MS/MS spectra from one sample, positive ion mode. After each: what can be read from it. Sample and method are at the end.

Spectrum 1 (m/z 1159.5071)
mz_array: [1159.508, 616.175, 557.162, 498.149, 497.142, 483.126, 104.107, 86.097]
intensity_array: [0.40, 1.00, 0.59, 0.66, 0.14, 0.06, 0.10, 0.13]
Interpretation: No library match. Formula: undetermined. Small ions: 104.107 C5H14NO+, 86.097 C5H12N+. Eluted at 171 s.

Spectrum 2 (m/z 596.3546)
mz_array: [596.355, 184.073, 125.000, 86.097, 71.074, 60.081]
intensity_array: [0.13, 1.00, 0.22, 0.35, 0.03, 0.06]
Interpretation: Probably PC 20:1;O2, C28H54NO10P, as [M+H]+. Confidence 0.78. Eluted at 175 s.
Annotated peaks: 596.355 C28H55NO10P+ (precursor) | 184.073 C5H15NO4P+ | 125.000 C2H6O4P+ | 86.097 C5H12N+ | 60.081 C3H10N+

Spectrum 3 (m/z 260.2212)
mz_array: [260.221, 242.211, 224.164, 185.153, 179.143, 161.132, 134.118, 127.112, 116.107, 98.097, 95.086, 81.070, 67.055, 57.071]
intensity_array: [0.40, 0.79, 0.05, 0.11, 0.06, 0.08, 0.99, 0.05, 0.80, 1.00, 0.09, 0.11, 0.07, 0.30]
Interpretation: [M+H]+ of C14H29NO3; best candidate, uncertain: N,N-bis(2-hydroxypropyl)octanamide, CCCCCCCC(=O)N(CC(C)O)CC(C)O. Confidence 0.65. Eluted at 157 s.
Annotated peaks: 260.221 C14H30NO3+ (precursor) | 242.211 C14H28NO2+ | 185.153 C11H21O2+ | 179.143 C12H19O+ | 161.132 C12H17+ | 134.118 C6H16NO2+ | 127.112 C8H15O+ | 116.107 C6H14NO+ | 98.097 C6H12N+ | 95.086 C7H11+ | 81.070 C6H9+ | 67.055 C5H7+ | 57.071 C4H9+
Structure candidates for C14H29NO3 [M+H]+, most likely first: N,N-bis(2-hydroxypropyl)octanamide, CCCCCCCC(=O)N(CC(C)O)CC(C)O, p=0.65 | none of these, p=0.35

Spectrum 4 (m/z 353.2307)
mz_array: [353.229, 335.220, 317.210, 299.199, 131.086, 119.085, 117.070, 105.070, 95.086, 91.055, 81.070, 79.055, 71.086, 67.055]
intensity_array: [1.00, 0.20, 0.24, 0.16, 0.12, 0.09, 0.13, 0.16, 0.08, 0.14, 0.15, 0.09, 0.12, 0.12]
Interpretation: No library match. Formula: undetermined. Neutral losses: 2 H2O to 317.210, 3 H2O to 299.199. Small ions: 131.086 C10H11+, 119.085 C9H11+, 117.070 C9H9+, 105.070 C8H9+, 95.086 C7H11+, 91.055 C7H7+, 81.070 C6H9+, 79.055 C6H7+, 71.086 C5H11+, 67.055 C5H7+. Eluted at 158 s.

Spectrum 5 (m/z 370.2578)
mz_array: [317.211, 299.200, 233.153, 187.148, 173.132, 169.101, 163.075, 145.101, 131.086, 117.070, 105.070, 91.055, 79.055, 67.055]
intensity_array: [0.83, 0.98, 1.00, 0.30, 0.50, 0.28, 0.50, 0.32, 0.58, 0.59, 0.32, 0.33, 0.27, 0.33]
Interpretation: The ion is C20H36NO5+. Confidence 1.00. Eluted at 158 s.
Annotated peaks: 317.211 C20H29O3+ | 299.200 C20H27O2+ | 187.148 C14H19+ | 173.132 C13H17+ | 169.101 C13H13+ | 163.075 C10H11O2+ | 145.101 C11H13+ | 131.086 C10H11+ | 117.070 C9H9+ | 105.070 C8H9+ | 91.055 C7H7+ | 79.055 C6H7+ | 67.055 C5H7+

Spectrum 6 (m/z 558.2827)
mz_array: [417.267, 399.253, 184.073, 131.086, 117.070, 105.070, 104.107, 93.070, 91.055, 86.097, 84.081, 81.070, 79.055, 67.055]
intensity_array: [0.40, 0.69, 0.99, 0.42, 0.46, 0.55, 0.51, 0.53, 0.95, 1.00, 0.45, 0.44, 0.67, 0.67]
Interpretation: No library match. Formula candidates: C27H45NO9P+ 0.85. Top candidate: [M+H]+ of C27H44NO9P. Assuming C27H45NO9P+: peaks explained: 417.267 C25H37O5+, 184.073 C5H15NO4P+, 131.086 C10H11+, 117.070 C9H9+, 105.070 C8H9+, 104.107 C5H14NO+, 93.070 C7H9+, 91.055 C7H7+, 86.097 C5H12N+, 84.081 C5H10N+, 81.070 C6H9+, 79.055 C6H7+, 67.055 C5H7+. Neutral losses: C2H8NO4P to 417.267. Eluted at 157 s.

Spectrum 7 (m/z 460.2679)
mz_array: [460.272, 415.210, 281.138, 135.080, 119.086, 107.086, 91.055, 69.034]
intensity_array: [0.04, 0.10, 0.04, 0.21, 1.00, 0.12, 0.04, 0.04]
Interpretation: Tentative composition C26H38NO6+. This ion alone may not settle the call. Confidence 0.69. Eluted at 170 s.
Annotated peaks: 460.272 C26H38NO6+ (precursor) | 415.210 C24H31O6+ | 281.138 C15H21O5+ | 135.080 C9H11O+ | 119.086 C9H11+ | 107.086 C8H11+ | 91.055 C7H7+

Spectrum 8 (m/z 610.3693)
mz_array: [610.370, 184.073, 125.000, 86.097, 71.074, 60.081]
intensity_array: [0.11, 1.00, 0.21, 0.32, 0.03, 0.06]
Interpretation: Tentatively the lipid PC 21:1;O2 (C29H56NO10P, [M+H]+). Confidence 0.97. Eluted at 175 s.
Annotated peaks: 610.370 C29H57NO10P+ (precursor) | 184.073 C5H15NO4P+ | 125.000 C2H6O4P+ | 86.097 C5H12N+ | 60.081 C3H10N+

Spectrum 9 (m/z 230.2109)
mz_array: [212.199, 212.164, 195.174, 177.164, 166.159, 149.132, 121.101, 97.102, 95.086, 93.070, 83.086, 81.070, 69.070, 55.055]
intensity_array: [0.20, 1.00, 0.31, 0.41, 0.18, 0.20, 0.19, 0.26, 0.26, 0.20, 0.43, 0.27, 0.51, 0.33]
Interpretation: C13H28NO2+; most likely C13H27NO2 as [M+H]+. No structure assigned. Confidence 0.80. Eluted at 156 s.
Annotated peaks: 195.174 C13H23O+ | 177.164 C13H21+ | 166.159 C11H20N+ | 149.132 C11H17+ | 121.101 C9H13+ | 97.102 C7H13+ | 95.086 C7H11+ | 93.070 C7H9+ | 83.086 C6H11+ | 81.070 C6H9+ | 69.070 C5H9+ | 55.055 C4H7+
Structure candidates for C13H27NO2 [M+H]+, most likely first: NC(=O)CCCCCCCCCCCCO (in silico), p=0.07 | 13-amino-tridecanoic acid, NCCCCCCCCCCCCC(=O)O, p=0.05 | 12-aminotridecanoic acid, CC(N)CCCCCCCCCCC(=O)O, p=0.05 | none of these, p=0.83

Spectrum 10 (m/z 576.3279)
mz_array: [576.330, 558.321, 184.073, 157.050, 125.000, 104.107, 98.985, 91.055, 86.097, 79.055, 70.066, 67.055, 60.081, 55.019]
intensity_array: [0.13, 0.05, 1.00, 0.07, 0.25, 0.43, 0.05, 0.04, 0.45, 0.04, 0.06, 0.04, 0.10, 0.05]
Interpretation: C28H51NO9P+; most likely C28H50NO9P as [M+H]+. No structure assigned. Likely class: Glycerophospholipids. Confidence 0.94. Eluted at 160 s.
Annotated peaks: 576.330 C28H51NO9P+ (precursor) | 558.321 C28H49NO8P+ | 184.073 C5H15NO4P+ | 157.050 C7H9O4+ | 125.000 C2H6O4P+ | 104.107 C5H14NO+ | 98.985 H4O4P+ | 91.055 C7H7+ | 86.097 C5H12N+ | 79.055 C6H7+ | 70.066 C4H8N+ | 67.055 C5H7+ | 60.081 C3H10N+ | 55.019 C3H3O+

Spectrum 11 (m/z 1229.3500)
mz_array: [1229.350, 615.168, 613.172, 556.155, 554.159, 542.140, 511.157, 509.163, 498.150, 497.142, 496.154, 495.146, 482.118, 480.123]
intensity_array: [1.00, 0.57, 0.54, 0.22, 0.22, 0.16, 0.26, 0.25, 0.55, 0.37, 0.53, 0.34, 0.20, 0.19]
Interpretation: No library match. Formula: undetermined. Eluted at 169 s.

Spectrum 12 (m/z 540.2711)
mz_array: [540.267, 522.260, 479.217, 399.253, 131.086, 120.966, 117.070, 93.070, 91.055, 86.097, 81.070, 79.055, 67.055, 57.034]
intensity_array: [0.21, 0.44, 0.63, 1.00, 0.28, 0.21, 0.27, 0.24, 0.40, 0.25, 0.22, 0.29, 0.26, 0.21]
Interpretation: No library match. Formula candidates: C29H38N3O7+ 0.10. Neutral losses: C2H8NO4P to 399.253. Small ions: 131.086 C10H11+, 117.070 C9H9+, 93.070 C7H9+, 91.055 C7H7+, 86.097 C5H12N+, 81.070 C6H9+, 79.055 C6H7+, 67.055 C5H7+, 57.034 C3H5O+. Eluted at 161 s.

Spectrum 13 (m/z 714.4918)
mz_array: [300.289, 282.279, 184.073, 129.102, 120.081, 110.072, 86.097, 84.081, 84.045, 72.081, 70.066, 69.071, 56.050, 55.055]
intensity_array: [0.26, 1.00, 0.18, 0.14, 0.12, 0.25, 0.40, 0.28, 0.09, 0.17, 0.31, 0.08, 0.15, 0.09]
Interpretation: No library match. Formula: undetermined. Small ions: 120.081 C8H10N+, 110.072 C5H8N3+, 86.097 C5H12N+, 84.081 C5H10N+, 84.045 C4H6NO+, 72.081 C4H10N+, 70.066 C4H8N+, 69.071 C5H9+, 56.050 C3H6N+, 55.055 C4H7+. Eluted at 169 s.

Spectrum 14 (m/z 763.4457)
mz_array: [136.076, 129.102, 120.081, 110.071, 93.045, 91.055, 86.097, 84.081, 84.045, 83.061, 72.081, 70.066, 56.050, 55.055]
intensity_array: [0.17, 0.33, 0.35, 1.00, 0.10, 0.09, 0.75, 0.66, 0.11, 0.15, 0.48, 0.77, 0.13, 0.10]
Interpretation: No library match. Formula: undetermined. Small ions: 120.081 C8H10N+, 110.071 C5H8N3+, 93.045 C5H5N2+, 91.055 C7H7+, 86.097 C5H12N+, 84.081 C5H10N+, 84.045 C4H6NO+, 83.061 C4H7N2+, 72.081 C4H10N+, 70.066 C4H8N+, 56.050 C3H6N+, 55.055 C4H7+. Eluted at 156 s.

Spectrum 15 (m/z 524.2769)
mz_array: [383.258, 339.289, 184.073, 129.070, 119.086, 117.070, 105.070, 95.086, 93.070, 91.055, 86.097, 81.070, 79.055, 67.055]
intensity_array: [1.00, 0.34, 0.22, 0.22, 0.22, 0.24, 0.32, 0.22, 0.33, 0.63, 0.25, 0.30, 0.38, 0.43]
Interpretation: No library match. Formula candidates: C27H43NO7P+ 0.58. Top candidate: [M+H]+ of C27H42NO7P. Assuming C27H43NO7P+: fragments: 339.289 C21H39O3+, 184.073 C5H15NO4P+, 129.070 C10H9+, 119.086 C9H11+, 117.070 C9H9+, 105.070 C8H9+, 95.086 C7H11+, 93.070 C7H9+, 91.055 C7H7+, 86.097 C5H12N+, 81.070 C6H9+, 79.055 C6H7+, 67.055 C5H7+. Eluted at 161 s.

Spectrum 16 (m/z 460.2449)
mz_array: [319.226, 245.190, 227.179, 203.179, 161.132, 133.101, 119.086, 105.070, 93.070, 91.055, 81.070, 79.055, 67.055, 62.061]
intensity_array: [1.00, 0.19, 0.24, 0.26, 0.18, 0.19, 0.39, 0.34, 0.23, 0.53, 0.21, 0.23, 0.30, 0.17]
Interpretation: Tentative composition C22H39NO7P+. Confidence 0.87. Eluted at 158 s.
Annotated peaks: 319.226 C20H31O3+ | 245.190 C17H25O+ | 227.179 C17H23+ | 203.179 C15H23+ | 161.132 C12H17+ | 133.101 C10H13+ | 119.086 C9H11+ | 105.070 C8H9+ | 93.070 C7H9+ | 91.055 C7H7+ | 81.070 C6H9+ | 79.055 C6H7+ | 67.055 C5H7+ | 62.061 C2H8NO+

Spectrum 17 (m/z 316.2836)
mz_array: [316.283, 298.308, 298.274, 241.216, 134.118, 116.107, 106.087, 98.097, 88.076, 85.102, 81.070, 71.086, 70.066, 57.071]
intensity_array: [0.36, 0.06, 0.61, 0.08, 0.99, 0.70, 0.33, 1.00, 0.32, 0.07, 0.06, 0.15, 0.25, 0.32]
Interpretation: [M+H]+ of C18H37NO3; a weak lead is N,N-bis(2-hydroxypropyl)dodecanamide, CCCCCCCCCCCC(=O)N(CC(C)O)CC(C)O or something close to it. Confidence 0.62. Eluted at 175 s.
Annotated peaks: 316.283 C18H38NO3+ (precursor) | 298.274 C18H36NO2+ | 241.216 C15H29O2+ | 134.118 C6H16NO2+ | 116.107 C6H14NO+ | 106.087 C4H12NO2+ | 98.097 C6H12N+ | 88.076 C4H10NO+ | 85.102 C6H13+ | 81.070 C6H9+ | 71.086 C5H11+ | 70.066 C4H8N+ | 57.071 C4H9+
Structure candidates for C18H37NO3 [M+H]+, most likely first: N,N-bis(2-hydroxypropyl)dodecanamide, CCCCCCCCCCCC(=O)N(CC(C)O)CC(C)O, p=0.62 | none of these, p=0.38

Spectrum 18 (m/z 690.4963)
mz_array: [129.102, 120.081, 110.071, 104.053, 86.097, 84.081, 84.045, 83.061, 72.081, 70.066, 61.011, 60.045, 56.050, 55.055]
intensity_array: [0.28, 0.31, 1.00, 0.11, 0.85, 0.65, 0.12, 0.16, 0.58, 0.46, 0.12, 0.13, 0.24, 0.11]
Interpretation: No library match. Formula: undetermined. Small ions: 120.081 C8H10N+, 110.071 C5H8N3+, 86.097 C5H12N+, 84.081 C5H10N+, 84.045 C4H6NO+, 83.061 C4H7N2+, 72.081 C4H10N+, 70.066 C4H8N+, 60.045 C2H6NO+, 56.050 C3H6N+, 55.055 C4H7+. Eluted at 167 s.

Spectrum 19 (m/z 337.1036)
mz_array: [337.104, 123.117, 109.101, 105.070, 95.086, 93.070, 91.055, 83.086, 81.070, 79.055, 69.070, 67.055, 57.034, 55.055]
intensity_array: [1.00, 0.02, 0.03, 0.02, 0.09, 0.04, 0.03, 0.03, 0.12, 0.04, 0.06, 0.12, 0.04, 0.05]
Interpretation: C18H18NaO5+; most likely C18H18O5 as [M+Na]+. No structure assigned. Confidence 0.77. Eluted at 172 s.
Annotated peaks: 337.104 C18H18NaO5+ (precursor) | 109.101 C8H13+ | 105.070 C8H9+ | 95.086 C7H11+ | 93.070 C7H9+ | 91.055 C7H7+ | 83.086 C6H11+ | 81.070 C6H9+ | 79.055 C6H7+ | 69.070 C5H9+ | 67.055 C5H7+ | 57.034 C3H5O+ | 55.055 C4H7+

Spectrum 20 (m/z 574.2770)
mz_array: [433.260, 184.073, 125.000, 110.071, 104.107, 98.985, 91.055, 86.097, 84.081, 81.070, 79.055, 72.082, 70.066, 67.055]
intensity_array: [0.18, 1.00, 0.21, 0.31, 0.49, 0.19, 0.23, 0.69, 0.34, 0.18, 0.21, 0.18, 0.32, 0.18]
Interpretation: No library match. Formula candidates: C30H41KN5O4+ 0.37. Neutral losses: C2H8NO4P to 433.260. Small ions: 110.071 C5H8N3+, 104.107 C5H14NO+, 91.055 C7H7+, 86.097 C5H12N+, 84.081 C5H10N+, 81.070 C6H9+, 79.055 C6H7+, 72.082 C4H10N+, 70.066 C4H8N+, 67.055 C5H7+. Eluted at 159 s.

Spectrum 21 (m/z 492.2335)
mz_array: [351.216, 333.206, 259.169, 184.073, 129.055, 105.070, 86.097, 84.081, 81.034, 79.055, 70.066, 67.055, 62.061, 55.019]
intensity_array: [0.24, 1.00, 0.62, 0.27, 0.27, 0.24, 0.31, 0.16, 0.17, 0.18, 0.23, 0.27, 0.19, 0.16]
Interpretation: Tentative composition C21H38N3O8S+. This scan alone may not settle the call. Confidence 0.82. Eluted at 156 s.
Annotated peaks: 184.073 C9H12O4+• | 129.055 C6H9O3+ | 105.070 C8H9+ | 86.097 C5H12N+ | 84.081 C5H10N+ | 81.034 C5H5O+ | 79.055 C6H7+ | 70.066 C4H8N+ | 67.055 C5H7+ | 62.061 C2H8NO+ | 55.019 C3H3O+

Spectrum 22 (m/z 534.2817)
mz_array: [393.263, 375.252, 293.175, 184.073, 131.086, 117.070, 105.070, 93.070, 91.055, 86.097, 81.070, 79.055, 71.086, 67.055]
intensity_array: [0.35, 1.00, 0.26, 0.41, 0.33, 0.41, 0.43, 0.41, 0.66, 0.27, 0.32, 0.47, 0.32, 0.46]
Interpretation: Tentative composition C25H45NO9P+. Confidence 0.52. Eluted at 156 s.
Annotated peaks: 393.263 C23H37O5+ | 375.252 C23H35O4+ | 293.175 C17H25O4+ | 184.073 C5H15NO4P+ | 131.086 C10H11+ | 117.070 C9H9+ | 105.070 C8H9+ | 93.070 C7H9+ | 91.055 C7H7+ | 86.097 C5H12N+ | 81.070 C6H9+ | 79.055 C6H7+ | 71.086 C5H11+ | 67.055 C5H7+

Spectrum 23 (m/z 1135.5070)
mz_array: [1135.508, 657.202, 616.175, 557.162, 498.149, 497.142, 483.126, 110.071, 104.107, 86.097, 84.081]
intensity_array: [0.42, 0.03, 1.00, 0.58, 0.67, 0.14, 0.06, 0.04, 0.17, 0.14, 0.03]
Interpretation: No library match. Formula: undetermined. Small ions: 104.107 C5H14NO+, 86.097 C5H12N+. Eluted at 172 s.

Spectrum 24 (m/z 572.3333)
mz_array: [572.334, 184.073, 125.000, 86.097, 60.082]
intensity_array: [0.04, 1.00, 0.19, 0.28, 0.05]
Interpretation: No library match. Formula candidates: C29H51NO8P+ 0.58. Top candidate: [M+H]+ of C29H50NO8P. Assuming C29H51NO8P+: fragments: 184.073 C5H15NO4P+, 125.000 C2H6O4P+, 86.097 C5H12N+, 60.082 C3H10N+. Eluted at 175 s.

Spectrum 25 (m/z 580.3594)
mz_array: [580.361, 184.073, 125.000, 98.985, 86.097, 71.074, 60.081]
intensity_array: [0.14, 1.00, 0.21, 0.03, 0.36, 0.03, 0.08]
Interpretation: C28H55NO9P+; most likely C28H54NO9P as [M+H]+. No structure assigned. Confidence 0.94. Eluted at 176 s.
Annotated peaks: 580.361 C28H55NO9P+ (precursor) | 184.073 C5H15NO4P+ | 125.000 C2H6O4P+ | 86.097 C5H12N+ | 60.081 C3H10N+

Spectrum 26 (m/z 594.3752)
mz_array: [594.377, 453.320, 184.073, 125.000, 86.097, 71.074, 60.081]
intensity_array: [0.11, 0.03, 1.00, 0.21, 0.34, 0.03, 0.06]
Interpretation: Probably PC 21:1;O, C29H57NO9P, as [M]+. Confidence 0.85. Eluted at 176 s.
Annotated peaks: 594.377 C29H57NO9P+ (precursor) | 184.073 C5H15NO4P+ | 125.000 C2H6O4P+ | 86.097 C5H12N+ | 60.081 C3H10N+

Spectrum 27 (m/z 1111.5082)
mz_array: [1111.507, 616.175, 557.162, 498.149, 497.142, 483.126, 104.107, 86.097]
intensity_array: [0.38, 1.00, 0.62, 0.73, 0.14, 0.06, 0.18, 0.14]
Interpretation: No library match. Formula: undetermined. Small ions: 104.107 C5H14NO+, 86.097 C5H12N+. Eluted at 173 s.

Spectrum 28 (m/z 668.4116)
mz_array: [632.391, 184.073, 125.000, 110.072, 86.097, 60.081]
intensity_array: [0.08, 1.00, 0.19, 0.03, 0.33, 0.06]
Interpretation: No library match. Formula candidates: C32H63NO11P+ 0.66; C37H59NNaO8+ 0.34. Top candidate: [M+H]+ of C32H62NO11P. Assuming C32H63NO11P+: fragments: 632.391 C32H59NO9P+, 184.073 C5H15NO4P+, 125.000 C2H6O4P+, 86.097 C5H12N+, 60.081 C3H10N+. Eluted at 173 s.

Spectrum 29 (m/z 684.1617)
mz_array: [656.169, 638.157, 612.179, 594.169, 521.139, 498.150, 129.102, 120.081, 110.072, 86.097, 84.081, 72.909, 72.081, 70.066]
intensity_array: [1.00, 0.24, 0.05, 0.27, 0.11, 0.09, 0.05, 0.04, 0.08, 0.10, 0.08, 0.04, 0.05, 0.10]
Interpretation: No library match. Formula: undetermined. Neutral losses: CO to 656.169, CH2O2 to 638.157. Small ions: 86.097 C5H12N+, 84.081 C5H10N+, 72.081 C4H10N+, 70.066 C4H8N+. Eluted at 166 s.

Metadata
Organism: Golden Syrian hamster
Acquired on: Q Exactive Plus
Preparation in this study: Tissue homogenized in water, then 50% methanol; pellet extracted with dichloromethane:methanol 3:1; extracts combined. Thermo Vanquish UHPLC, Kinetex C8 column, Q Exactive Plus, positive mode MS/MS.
This injection: treatment: no antibiotics; health: uninfected; method: C8 column, positive mode, Q Exactive Plus; material: spleen
Data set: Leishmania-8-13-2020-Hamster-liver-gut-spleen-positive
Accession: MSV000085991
